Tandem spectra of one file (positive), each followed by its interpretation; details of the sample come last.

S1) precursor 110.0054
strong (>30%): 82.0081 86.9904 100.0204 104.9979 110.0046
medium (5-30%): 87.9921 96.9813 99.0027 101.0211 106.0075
Ion formula probably C5H4NS+. Another ion of the same compound would help confirm this. Some main peaks are unassigned, so the spectrum may be mixed. Retention 0.2 min.

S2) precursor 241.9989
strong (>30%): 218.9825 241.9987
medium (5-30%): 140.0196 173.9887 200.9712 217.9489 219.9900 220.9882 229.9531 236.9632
Reads as inorganic or metal-containing ion. This scan alone may not settle the call. Confidence 0.78. Retention 0.2 min.

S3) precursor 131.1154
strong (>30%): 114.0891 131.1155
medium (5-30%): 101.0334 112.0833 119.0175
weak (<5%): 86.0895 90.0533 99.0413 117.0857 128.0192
Mass differences fit NH3 to 114.0891. Retention 0.3 min.

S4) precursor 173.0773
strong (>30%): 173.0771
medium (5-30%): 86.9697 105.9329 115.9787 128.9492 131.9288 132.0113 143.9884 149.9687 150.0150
Ion formula probably C6H14NaO4+. Another ion of the same compound would help confirm this. Retention 0.5 min.

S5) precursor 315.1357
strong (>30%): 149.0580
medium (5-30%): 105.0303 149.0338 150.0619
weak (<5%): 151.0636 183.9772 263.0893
Ranked ion formulas (unconfirmed): C17H19N2O4+, score 0.10. Retention 0.9 min.

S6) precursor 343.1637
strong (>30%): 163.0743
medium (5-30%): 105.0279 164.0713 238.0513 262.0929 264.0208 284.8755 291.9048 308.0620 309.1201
Ranked ion formulas (unconfirmed): C19H23N2O4+, score 0.27. Retention 1.0 min.

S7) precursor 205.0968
strong (>30%): 188.0683 [C11H10NO2+]
medium (5-30%): 106.0370 139.1092 146.0627 165.0917 [C10H13O2+] 170.0560 171.0257 186.9566 197.0152 205.0991
[M+H]+ of C11H12N2O2, probably Tryptophan, NC(Cc1c[nH]c2ccccc12)C(=O)O. Likely class: Indoles and derivatives. Confidence 0.70. Retention 1.4 min.
Possible structures for C11H12N2O2 [M+H]+ (probability): Tryptophan, NC(Cc1c[nH]c2ccccc12)C(=O)O (0.70) | not listed (0.30)

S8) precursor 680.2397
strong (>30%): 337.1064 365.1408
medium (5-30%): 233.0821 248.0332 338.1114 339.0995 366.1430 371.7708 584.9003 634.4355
Ion formula probably C35H35N8O5S+. The selected precursor is its M+1 isotope peak. Confidence 0.56. Retention 1.4 min.

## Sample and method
Species: Homo sapiens
MS platform: maXis
Material: feces
Clinical group: healthy
Study: DrugMetabolism
Keywords: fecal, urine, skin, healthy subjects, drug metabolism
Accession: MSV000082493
